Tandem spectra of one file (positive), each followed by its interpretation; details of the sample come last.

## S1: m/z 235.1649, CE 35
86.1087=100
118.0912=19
The ion is C10H23N2O4+. This scan alone may not settle the call. The spectrum may be mixed. Retention time: 3242 s.

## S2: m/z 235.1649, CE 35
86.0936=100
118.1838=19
The ion is C10H23N2O4+. This scan alone may not settle the call. Some main peaks are unassigned, so the spectrum may be mixed. The spectrum may be mixed. Retention time: 3236 s.

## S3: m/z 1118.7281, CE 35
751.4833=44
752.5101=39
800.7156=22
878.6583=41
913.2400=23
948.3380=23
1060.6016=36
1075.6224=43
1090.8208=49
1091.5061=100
Tentative composition C60H96N9O11+. This ion alone may not settle the call. Some main peaks are unassigned, so the spectrum may be mixed. Retention time: 3089 s.

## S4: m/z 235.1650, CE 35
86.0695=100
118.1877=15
The ion is C10H23N2O4+. This scan alone may not settle the call. The spectrum may be mixed. Retention time: 3232 s.

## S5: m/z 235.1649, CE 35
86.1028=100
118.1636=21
The ion is C10H23N2O4+. This scan alone may not settle the call. Some main peaks are unassigned, so the spectrum may be mixed. The spectrum may be mixed. Retention time: 3227 s.

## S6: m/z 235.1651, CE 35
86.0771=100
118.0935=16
The ion is C10H23N2O4+. This scan alone may not settle the call. Some main peaks are unassigned, so the spectrum may be mixed. The spectrum may be mixed. Retention time: 3248 s.

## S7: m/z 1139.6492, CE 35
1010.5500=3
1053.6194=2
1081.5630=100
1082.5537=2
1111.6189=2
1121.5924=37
Tentatively Aureobasidin A, CCC(C)C1NC(=O)C2CCCN2C(=O)C(Cc2ccccc2)N(C)C(=O)C(Cc2ccccc2)NC(=O)C(C(C)C)N(C)C(=O)C(C(C)CC)OC(=O)C(C(C)(C)O)N(C)C(=O)C(CC(C)C)NC(=O)C(C(C)C)N(C)C1=O or a related isomer (C60H92N8O11, [M+K]+). This ion alone may not settle the call. Retention time: 2982 s.
Fragment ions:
  1081.5630 C56H82KN8O11+ (loss of C4H10)

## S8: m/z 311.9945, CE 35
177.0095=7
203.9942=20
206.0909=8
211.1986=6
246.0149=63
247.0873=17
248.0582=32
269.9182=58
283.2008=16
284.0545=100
Likely inorganic or metal-containing ion. This scan alone may not settle the call. Retention time: 3396 s.

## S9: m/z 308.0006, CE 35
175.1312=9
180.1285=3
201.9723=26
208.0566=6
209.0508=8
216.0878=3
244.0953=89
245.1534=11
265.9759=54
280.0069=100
Likely inorganic or metal-containing ion. This scan alone may not settle the call. Retention time: 3394 s.

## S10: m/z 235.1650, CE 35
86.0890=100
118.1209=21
The ion is C10H23N2O4+. This scan alone may not settle the call. Some main peaks are unassigned, so the spectrum may be mixed. The spectrum may be mixed. Retention time: 3233 s.

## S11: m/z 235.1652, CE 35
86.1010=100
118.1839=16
The ion is C10H23N2O4+. This scan alone may not settle the call. Some main peaks are unassigned, so the spectrum may be mixed. The spectrum may be mixed. Retention time: 3235 s.

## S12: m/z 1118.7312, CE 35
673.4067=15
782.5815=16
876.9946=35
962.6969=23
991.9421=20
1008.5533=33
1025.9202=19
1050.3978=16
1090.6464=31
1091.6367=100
Tentative composition C60H96N9O11+. This ion alone may not settle the call. Some main peaks are unassigned, so the spectrum may be mixed. Retention time: 2957 s.

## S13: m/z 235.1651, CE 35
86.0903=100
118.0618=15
The ion is C10H23N2O4+. This scan alone may not settle the call. Some main peaks are unassigned, so the spectrum may be mixed. The spectrum may be mixed. Retention time: 3245 s.

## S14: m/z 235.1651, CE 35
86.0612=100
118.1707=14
The ion is C10H23N2O4+. This scan alone may not settle the call. The spectrum may be mixed. Retention time: 3256 s.
Fragment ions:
  86.0612 C4H8NO+

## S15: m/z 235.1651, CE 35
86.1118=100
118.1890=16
The ion is C10H23N2O4+. This scan alone may not settle the call. Some main peaks are unassigned, so the spectrum may be mixed. The spectrum may be mixed. Retention time: 3247 s.

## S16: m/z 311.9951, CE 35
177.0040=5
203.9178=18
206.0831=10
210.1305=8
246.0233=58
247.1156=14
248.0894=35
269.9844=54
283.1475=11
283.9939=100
Likely metal adduct ion. This scan alone may not settle the call. Retention time: 3320 s.

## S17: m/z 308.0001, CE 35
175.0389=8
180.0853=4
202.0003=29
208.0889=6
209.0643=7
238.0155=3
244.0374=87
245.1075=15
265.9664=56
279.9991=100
Likely inorganic or metal-containing ion. This scan alone may not settle the call. Retention time: 3321 s.

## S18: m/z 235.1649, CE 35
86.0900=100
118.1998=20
The ion is C10H23N2O4+. This scan alone may not settle the call. Some main peaks are unassigned, so the spectrum may be mixed. The spectrum may be mixed. Retention time: 3230 s.

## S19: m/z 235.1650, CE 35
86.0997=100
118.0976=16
The ion is C10H23N2O4+. This scan alone may not settle the call. Some main peaks are unassigned, so the spectrum may be mixed. The spectrum may be mixed. Retention time: 3255 s.

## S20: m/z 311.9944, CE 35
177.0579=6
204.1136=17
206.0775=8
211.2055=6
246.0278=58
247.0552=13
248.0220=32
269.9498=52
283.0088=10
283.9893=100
Likely inorganic or metal-containing ion. This scan alone may not settle the call. Retention time: 3368 s.

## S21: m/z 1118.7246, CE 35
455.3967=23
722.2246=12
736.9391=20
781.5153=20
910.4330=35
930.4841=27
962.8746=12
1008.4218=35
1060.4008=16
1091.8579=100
Tentative composition C60H96N9O11+. This ion alone may not settle the call. Some main peaks are unassigned, so the spectrum may be mixed. Retention time: 3296 s.

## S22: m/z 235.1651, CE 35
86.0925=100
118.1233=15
The ion is C10H23N2O4+. This scan alone may not settle the call. Some main peaks are unassigned, so the spectrum may be mixed. The spectrum may be mixed. Retention time: 3252 s.

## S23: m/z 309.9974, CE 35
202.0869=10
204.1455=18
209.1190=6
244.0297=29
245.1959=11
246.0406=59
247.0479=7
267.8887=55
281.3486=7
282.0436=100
Likely inorganic or metal-containing ion. This scan alone may not settle the call. Retention time: 3375 s.

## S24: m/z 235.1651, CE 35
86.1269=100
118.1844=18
The ion is C10H23N2O4+. This scan alone may not settle the call. Some main peaks are unassigned, so the spectrum may be mixed. The spectrum may be mixed. Retention time: 3250 s.

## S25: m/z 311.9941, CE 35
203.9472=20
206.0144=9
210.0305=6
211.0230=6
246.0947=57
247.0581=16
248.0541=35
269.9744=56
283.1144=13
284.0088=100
Likely inorganic or metal-containing ion. This scan alone may not settle the call. Retention time: 3418 s.

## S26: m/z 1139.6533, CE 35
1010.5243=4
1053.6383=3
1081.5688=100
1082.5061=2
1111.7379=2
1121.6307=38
Likely Aureobasidin A, CCC(C)C1NC(=O)C2CCCN2C(=O)C(Cc2ccccc2)N(C)C(=O)C(Cc2ccccc2)NC(=O)C(C(C)C)N(C)C(=O)C(C(C)CC)OC(=O)C(C(C)(C)O)N(C)C(=O)C(CC(C)C)NC(=O)C(C(C)C)N(C)C1=O or a close isomer (C60H92N8O11, [M+K]+). This ion alone may not settle the call. Retention time: 3075 s.
Fragment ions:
  1010.5243 C54H77KN5O11+
  1081.5688 C56H82KN8O11+ (loss of C4H10)
  1121.6307 C60H90KN8O10+ (loss of H2O)

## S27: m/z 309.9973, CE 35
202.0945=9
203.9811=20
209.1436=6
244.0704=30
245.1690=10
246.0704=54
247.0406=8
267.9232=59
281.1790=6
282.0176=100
Likely inorganic or metal-containing ion. This scan alone may not settle the call. Retention time: 3318 s.

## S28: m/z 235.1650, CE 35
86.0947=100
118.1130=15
The ion is C10H23N2O4+. This scan alone may not settle the call. Some main peaks are unassigned, so the spectrum may be mixed. The spectrum may be mixed. Retention time: 3223 s.

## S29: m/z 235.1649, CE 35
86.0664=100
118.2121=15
The ion is C10H23N2O4+. This scan alone may not settle the call. Some main peaks are unassigned, so the spectrum may be mixed. The spectrum may be mixed. Retention time: 3239 s.

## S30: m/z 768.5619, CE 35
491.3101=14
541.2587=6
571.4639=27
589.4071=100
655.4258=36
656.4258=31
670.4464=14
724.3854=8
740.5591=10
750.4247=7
Tentative composition C43H78NO10+. This scan alone may not settle the call. Some main peaks are unassigned, so the spectrum may be mixed. Retention time: 3066 s.

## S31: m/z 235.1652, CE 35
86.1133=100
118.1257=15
The ion is C10H23N2O4+. This scan alone may not settle the call. Some main peaks are unassigned, so the spectrum may be mixed. The spectrum may be mixed. Retention time: 3244 s.

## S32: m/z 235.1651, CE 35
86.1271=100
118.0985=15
The ion is C10H23N2O4+. This scan alone may not settle the call. Some main peaks are unassigned, so the spectrum may be mixed. The spectrum may be mixed. Retention time: 3229 s.

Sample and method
Organism listed for the study: Brassica oleracea var. capitata
Instrument: LTQ-FT (Thermo Fisher Scientific)
Sample metadata: cultivar: YR Tenkuu; tissue: leaf; organism: Brassica oleracea var. capitata
Title: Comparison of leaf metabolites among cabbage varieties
